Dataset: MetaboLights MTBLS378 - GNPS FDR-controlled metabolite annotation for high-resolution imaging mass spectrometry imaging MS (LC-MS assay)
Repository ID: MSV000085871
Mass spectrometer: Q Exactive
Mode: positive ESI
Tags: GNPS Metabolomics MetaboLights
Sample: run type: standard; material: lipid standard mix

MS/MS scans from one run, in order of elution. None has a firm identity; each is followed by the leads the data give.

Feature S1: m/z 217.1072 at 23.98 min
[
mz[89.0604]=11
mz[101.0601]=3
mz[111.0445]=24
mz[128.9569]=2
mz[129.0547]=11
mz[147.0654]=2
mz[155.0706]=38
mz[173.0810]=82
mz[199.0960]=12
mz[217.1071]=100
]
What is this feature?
Tentatively Lactone G (AA-DEG), O=C1CCCCC(=O)OCCOCCO1 (C10H16O5, [M+H]+). This scan alone may not settle the call. (p = 0.51).
Ranked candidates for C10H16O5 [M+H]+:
  Lactone G (AA-DEG), O=C1CCCCC(=O)OCCOCCO1 51%
  other 49%
Fragment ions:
  217.1071 C10H17O5+ precursor
  199.0960 C10H15O4+ (H2O lost)
  173.0810 C8H13O4+ (C2H4O lost)
  155.0706 C8H11O3+ (C2H6O2 lost)
  129.0547 C6H9O3+ (C4H8O2 lost)
  111.0445 C6H7O2+
  101.0601 C5H9O2+
  89.0604 C4H9O2+

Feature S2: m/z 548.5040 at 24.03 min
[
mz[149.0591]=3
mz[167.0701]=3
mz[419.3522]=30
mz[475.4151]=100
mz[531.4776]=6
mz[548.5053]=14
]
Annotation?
Likely Irganox 1076, CCCCCCCCCCCCCCCCCCOC(=O)CCc1cc(C(C)(C)C)c(O)c(C(C)(C)C)c1 or a close isomer (C35H62O3, [M+NH4]+). (p = 0.75).
Ranked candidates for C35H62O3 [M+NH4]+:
  Irganox 1076, CCCCCCCCCCCCCCCCCCOC(=O)CCc1cc(C(C)(C)C)c(O)c(C(C)(C)C)c1 75%
  octadecyl 3-(2,3-ditert-butyl-4-hydroxyphenyl)propanoate, CCCCCCCCCCCCCCCCCCOC(=O)CCc1ccc(O)c(C(C)(C)C)c1C(C)(C)C 3%
  other 22%
Fragment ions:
  548.5053 C35H66NO3+ precursor
  531.4776 C35H63O3+ (NH3 lost)
  475.4151 C31H55O3+ (C4H11N lost)
  419.3522 C27H47O3+

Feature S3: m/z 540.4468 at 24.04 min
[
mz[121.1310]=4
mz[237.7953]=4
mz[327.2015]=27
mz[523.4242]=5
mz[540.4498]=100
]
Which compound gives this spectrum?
Tentative composition C28H62NO8+. This scan alone may not settle the call. (p = 0.70).
Ranked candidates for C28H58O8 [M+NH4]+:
  CCCCCCCCCCCCCCOCCOCCOCCOCCOCCOCCOCCO 30%
  other 70%
Fragment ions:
  540.4498 C28H62NO8+ precursor
  327.2015 C14H31O8+

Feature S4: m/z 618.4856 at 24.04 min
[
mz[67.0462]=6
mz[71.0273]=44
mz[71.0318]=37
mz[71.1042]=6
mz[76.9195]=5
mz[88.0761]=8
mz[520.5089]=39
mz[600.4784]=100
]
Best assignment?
Tentatively the lipid CerP 34:1;O2 (C34H68NO6P, [M+H]+). This scan alone may not settle the call. (p = 0.51).
Fragment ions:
  600.4784 C34H67NO5P+ (H2O lost)
  520.5089 C34H66NO2+ (H3PO4 lost)
  88.0761 C4H10NO+

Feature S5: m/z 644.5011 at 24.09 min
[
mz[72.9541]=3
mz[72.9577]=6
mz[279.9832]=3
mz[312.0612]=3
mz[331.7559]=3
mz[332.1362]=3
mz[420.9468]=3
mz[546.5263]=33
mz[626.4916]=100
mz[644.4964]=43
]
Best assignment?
Probably CerP 36:2;O2, C36H70NO6P, as [M+H]+. This scan alone may not settle the call. (p = 0.71).
Fragment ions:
  644.4964 C36H71NO6P+ precursor
  626.4916 C36H69NO5P+ (H2O lost)
  546.5263 C36H68NO2+ (H3PO4 lost)

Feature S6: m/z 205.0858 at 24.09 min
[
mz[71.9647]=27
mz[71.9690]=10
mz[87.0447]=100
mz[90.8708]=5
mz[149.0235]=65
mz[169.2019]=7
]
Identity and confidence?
Likely Monobutyl phthalate, CCCCOC(=O)c1ccccc1C(=O)O (C12H14O4, [M+H-H2O]+). This scan alone may not settle the call. (p = 0.72).
Ranked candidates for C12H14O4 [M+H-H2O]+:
  Monobutyl phthalate, CCCCOC(=O)c1ccccc1C(=O)O 72%
  other 28%
Fragment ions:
  149.0235 C8H5O3+ from *C(=O)c1ccccc1C(=O)O
  87.0447 C4H7O2+

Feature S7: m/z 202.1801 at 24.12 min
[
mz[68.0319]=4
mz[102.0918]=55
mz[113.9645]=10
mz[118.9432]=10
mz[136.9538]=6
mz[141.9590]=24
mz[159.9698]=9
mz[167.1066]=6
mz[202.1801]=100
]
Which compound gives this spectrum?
Composition C11H24NO2+; not identified further.

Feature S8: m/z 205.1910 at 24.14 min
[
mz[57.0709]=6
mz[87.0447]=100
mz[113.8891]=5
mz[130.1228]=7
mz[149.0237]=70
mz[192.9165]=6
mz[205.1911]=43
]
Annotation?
By mass alone: 130.1228 C7H16NO+. Formula: undetermined. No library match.

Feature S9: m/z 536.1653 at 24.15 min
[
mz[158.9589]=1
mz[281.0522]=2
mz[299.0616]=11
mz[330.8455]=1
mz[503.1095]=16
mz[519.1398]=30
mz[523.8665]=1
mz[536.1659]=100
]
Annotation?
Likely siloxane background ion. This scan alone may not settle the call. (p = 0.75)

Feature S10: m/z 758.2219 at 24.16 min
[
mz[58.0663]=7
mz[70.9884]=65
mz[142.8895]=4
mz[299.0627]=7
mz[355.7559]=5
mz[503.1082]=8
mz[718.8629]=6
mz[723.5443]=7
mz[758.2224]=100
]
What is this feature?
Likely siloxane background ion. This scan alone may not settle the call. (p = 0.91)

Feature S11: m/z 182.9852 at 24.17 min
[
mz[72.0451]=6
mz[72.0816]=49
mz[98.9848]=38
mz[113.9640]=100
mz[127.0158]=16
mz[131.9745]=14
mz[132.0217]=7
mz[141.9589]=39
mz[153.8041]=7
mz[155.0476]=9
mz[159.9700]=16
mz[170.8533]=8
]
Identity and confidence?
Likely inorganic or metal-containing ion. (p = 0.80)

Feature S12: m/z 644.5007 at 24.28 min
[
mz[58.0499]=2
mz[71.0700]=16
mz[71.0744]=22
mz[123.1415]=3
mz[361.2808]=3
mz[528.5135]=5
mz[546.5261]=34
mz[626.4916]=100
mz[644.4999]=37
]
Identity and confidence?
Probably CerP 36:2;O2, C36H70NO6P, as [M+H]+. This scan alone may not settle the call. (p = 0.70).
Fragment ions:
  644.4999 C36H71NO6P+ precursor
  626.4916 C36H69NO5P+ (H2O lost)
  546.5261 C36H68NO2+ (H3PO4 lost)

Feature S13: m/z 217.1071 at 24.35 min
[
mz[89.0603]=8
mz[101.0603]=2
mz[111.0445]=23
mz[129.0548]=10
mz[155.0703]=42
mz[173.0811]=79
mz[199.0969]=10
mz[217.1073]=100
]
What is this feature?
Tentative composition C10H17O5+. This scan alone may not settle the call. (p = 0.75).
Ranked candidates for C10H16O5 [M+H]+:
  Lactone G (AA-DEG), O=C1CCCCC(=O)OCCOCCO1 39%
  other 61%
Fragment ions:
  217.1073 C10H17O5+ precursor
  199.0969 C10H15O4+ (H2O lost)
  173.0811 C8H13O4+ (C2H4O lost)
  155.0703 C8H11O3+ (C2H6O2 lost)
  129.0548 C6H9O3+ (C4H8O2 lost)
  111.0445 C6H7O2+
  89.0603 C4H9O2+

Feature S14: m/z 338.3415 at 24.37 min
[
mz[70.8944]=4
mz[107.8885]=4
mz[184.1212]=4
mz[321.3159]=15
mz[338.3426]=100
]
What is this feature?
Tentative composition C22H44NO+. This scan alone may not settle the call. (p = 0.90).
Fragment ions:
  338.3426 C22H44NO+ precursor
  321.3159 C22H41O+ (NH3 lost)

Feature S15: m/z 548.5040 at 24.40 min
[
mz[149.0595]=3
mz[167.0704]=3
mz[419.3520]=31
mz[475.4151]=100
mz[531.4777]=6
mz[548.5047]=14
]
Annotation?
Likely Irganox 1076, CCCCCCCCCCCCCCCCCCOC(=O)CCc1cc(C(C)(C)C)c(O)c(C(C)(C)C)c1 or a close isomer (C35H62O3, [M+NH4]+). (p = 0.76).
Ranked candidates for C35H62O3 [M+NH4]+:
  Irganox 1076, CCCCCCCCCCCCCCCCCCOC(=O)CCc1cc(C(C)(C)C)c(O)c(C(C)(C)C)c1 76%
  octadecyl 3-(2,3-ditert-butyl-4-hydroxyphenyl)propanoate, CCCCCCCCCCCCCCCCCCOC(=O)CCc1ccc(O)c(C(C)(C)C)c1C(C)(C)C 3%
  other 21%
Fragment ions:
  548.5047 C35H66NO3+ precursor
  531.4777 C35H63O3+ (NH3 lost)
  475.4151 C31H55O3+ (C4H11N lost)
  419.3520 C27H47O3+
